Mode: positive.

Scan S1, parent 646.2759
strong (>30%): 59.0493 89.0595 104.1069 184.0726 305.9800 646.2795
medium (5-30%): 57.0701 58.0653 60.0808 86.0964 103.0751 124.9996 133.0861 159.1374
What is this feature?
Small ions: 159.1374 C9H19O2+, 133.0861 C6H13O3+, 104.1069 C5H14NO+, 103.0751 C5H11O2+, 89.0595 C4H9O2+, 86.0964 C5H12N+, 60.0808 C3H10N+, 59.0493 C3H7O+, 58.0653 C3H8N+, 57.0701 C4H9+. No confident formula. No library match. It comes off at 8.1 min.

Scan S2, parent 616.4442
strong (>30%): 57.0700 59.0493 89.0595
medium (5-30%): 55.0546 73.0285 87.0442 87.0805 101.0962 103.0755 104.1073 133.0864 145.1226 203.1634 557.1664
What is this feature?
Small ions: 145.1226 C8H17O2+, 133.0864 C6H13O3+, 104.1073 C5H14NO+, 103.0755 C5H11O2+, 101.0962 C6H13O+, 89.0595 C4H9O2+, 87.0805 C5H11O+, 87.0442 C4H7O2+, 73.0285 C3H5O2+, 59.0493 C3H7O+, 57.0700 C4H9+, 55.0546 C4H7+. No confident formula. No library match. It comes off at 7.9 min.

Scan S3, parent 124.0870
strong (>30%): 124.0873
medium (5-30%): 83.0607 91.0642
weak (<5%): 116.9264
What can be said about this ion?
Best ion formula, uncertain: C6H10N3+. It comes off at 9.1 min.

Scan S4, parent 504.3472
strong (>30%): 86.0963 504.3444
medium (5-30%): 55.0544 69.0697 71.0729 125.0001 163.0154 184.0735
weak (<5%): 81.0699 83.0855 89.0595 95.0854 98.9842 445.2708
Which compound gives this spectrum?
Small ions: 89.0595 C4H9O2+, 86.0963 C5H12N+, 81.0699 C6H9+, 69.0697 C5H9+, 55.0544 C4H7+. No confident formula. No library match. It comes off at 7.7 min.

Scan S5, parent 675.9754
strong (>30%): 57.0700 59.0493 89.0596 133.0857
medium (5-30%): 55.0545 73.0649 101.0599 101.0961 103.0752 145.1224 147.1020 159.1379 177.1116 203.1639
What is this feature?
Small ions: 159.1379 C9H19O2+, 145.1224 C8H17O2+, 133.0857 C6H13O3+, 103.0752 C5H11O2+, 101.0961 C6H13O+, 101.0599 C5H9O2+, 89.0596 C4H9O2+, 73.0649 C4H9O+, 59.0493 C3H7O+, 57.0700 C4H9+, 55.0545 C4H7+. No confident formula. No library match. It comes off at 7.6 min.

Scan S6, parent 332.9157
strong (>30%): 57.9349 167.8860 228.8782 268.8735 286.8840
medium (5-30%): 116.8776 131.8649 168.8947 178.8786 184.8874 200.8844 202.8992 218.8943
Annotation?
Likely inorganic or metal-containing ion. (p = 0.80). It comes off at 7.8 min.

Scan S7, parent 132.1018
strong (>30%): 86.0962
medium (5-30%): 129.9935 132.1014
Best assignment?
Likely formula C6H13NO2 ([M+H]+, ion C6H14NO2+). A better scan would help confirm this. (p = 0.85). It comes off at 9.6 min.
Structure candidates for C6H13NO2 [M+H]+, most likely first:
Leucine, CC(C)CC(N)C(=O)O 0.25
Isoleucine, CCC(C)C(N)C(=O)O 0.04
something else 0.71
Annotated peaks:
86.0962: C5H12N+ loss of CH2O2
132.1014: C6H14NO2+ (precursor)

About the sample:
Source: Mus musculus
Acquired on: Q Exactive
Preparation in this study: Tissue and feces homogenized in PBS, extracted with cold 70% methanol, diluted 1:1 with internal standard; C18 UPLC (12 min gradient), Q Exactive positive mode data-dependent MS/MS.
Material: blood serum
Extract: 70% methanol
Study: BAAT knockout mouse metabolome
